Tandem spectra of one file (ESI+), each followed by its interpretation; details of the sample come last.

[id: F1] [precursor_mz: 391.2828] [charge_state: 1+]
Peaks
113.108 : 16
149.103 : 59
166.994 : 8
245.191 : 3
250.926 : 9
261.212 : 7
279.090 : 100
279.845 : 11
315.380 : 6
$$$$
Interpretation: Tentative composition C24H39O4+. This scan alone may not settle the call. Much of the strong signal is not assigned to this ion. It comes off at 53.5 min.

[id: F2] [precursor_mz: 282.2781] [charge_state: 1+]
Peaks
95.085 : 11 "C7H11+"
97.101 : 16 "C7H13+"
100.076 : 7 "C5H10NO+"
109.101 : 8 "C8H13+"
111.080 : 6 "C7H11O+"
111.117 : 12 "C8H15+"
114.091 : 12 "C6H12NO+"
121.101 : 8 "C9H13+"
123.117 : 6 "C9H15+"
125.096 : 6 "C8H13O+"
128.107 : 9 "C7H14NO+"
135.117 : 13 "C10H15+"
142.122 : 7 "C8H16NO+"
149.132 : 12 "C11H17+"
163.148 : 7
247.242 : 38 "C18H31+ (loss of H2O + NH3)"
265.252 : 31 "C18H33O+ (loss of NH3)"
282.279 : 100 "C18H36NO+ precursor"
$$$$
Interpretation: A weak lead: FA 18:1 amide, C18H35NO, [M+H]+. It comes off at 53.0 min.

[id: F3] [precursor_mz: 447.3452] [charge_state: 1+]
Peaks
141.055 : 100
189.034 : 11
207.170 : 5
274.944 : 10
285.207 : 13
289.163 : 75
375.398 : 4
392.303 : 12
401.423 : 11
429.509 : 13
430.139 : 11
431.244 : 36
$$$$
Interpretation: Tentative composition C28H47O4+. It comes off at 53.3 min.

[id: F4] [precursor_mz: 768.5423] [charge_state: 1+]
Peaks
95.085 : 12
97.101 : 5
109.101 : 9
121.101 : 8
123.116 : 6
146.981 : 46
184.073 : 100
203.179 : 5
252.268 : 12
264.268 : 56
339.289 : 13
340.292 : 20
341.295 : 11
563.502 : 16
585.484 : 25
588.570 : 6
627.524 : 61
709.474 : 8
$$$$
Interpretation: Losses from the precursor: C2H8NO4P to 627.524. By mass alone: 123.116 C9H15+, 121.101 C9H13+, 109.101 C8H13+, 97.101 C7H13+, 95.085 C7H11+. No formula scored well. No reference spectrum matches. It comes off at 53.2 min.

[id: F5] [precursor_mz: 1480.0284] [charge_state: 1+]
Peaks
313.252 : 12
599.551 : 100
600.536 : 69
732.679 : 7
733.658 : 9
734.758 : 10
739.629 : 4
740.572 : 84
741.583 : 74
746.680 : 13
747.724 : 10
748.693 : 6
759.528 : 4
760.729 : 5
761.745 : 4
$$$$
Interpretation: Tentative composition C82H149N2O16P2+. This ion alone may not settle the call. Much of the strong signal is not assigned to this ion. It comes off at 52.8 min.

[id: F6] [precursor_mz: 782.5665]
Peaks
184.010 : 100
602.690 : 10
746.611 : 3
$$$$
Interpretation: Tentative composition C44H81NO8P+. It comes off at 53.1 min.

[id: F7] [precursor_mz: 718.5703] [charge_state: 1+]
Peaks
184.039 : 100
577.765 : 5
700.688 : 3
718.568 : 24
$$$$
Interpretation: Tentative composition C40H81NO7P+. This scan alone may not settle the call. It comes off at 53.2 min.

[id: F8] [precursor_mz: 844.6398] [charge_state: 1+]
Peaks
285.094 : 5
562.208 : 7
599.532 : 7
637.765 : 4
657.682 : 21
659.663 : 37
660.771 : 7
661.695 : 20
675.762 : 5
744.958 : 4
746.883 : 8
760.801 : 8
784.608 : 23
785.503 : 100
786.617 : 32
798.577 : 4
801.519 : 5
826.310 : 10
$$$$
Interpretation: Tentative composition C47H91NO9P+. This scan alone may not settle the call. It comes off at 53.0 min.

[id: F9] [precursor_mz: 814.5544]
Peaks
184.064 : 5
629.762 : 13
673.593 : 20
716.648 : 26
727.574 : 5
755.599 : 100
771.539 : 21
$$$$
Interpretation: Tentative composition C42H82NNaO10P+. Much of the strong signal is not assigned to this ion. It comes off at 53.2 min.

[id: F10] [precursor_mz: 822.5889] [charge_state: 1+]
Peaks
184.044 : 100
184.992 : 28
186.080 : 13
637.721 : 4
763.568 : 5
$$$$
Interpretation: Tentative composition C47H83NO8P+. What was isolated is the M+2 isotope of that ion. It comes off at 52.9 min.

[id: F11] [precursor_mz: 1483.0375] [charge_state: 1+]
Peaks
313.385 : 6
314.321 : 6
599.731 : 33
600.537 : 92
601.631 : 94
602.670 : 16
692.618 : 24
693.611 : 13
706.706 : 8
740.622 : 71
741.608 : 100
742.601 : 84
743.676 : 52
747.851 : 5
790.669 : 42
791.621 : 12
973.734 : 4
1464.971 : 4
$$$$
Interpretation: Tentative composition C83H151O17P2+. What was isolated is the M+1 isotope of that ion. It comes off at 52.9 min.

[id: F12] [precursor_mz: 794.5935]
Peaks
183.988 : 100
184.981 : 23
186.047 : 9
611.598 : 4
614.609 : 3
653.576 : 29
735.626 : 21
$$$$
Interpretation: Tentative composition C46H83NO7P+. What was isolated is the M+2 isotope of that ion. It comes off at 53.3 min.

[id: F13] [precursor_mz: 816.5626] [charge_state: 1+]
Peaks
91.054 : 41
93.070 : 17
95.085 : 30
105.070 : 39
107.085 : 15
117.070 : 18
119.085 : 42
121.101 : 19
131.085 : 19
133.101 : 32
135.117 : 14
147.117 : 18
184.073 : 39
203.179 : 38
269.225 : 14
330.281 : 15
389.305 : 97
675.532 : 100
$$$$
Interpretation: By mass alone: 147.117 C11H15+, 135.117 C10H15+, 133.101 C10H13+, 131.085 C10H11+, 121.101 C9H13+, 119.085 C9H11+, 117.070 C9H9+, 107.085 C8H11+, 105.070 C8H9+, 95.085 C7H11+, 93.070 C7H9+, 91.054 C7H7+. No formula scored well. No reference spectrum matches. It comes off at 52.8 min.

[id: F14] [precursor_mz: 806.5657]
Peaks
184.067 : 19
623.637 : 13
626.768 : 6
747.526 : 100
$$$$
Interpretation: Tentative composition C46H81NO8P+. It comes off at 53.1 min.

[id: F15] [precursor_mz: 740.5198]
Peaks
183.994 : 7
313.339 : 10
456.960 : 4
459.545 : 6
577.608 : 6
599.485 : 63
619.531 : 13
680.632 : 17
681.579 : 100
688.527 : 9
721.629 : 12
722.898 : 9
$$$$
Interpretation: Tentative composition C41H75NO8P+. This scan alone may not settle the call. It comes off at 53.6 min.

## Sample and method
Organism: Mus musculus
MS platform: LTQ Orbitrap Velos
Study design: Lipidomics of C57BL/6J mouse cortex after infection with wild-type West Nile virus, an E218A mutant, or mock inoculation with PBS. Samples were collected at 1, 2, 4 and 6 days after infection with 5 mice per group.
Treatment: wild-type West Nile virus
Time: 2 days
Material: brain cortex
Strain: C57BL/6J
Extract: MPLEx chloroform/methanol, lipid phase
Method: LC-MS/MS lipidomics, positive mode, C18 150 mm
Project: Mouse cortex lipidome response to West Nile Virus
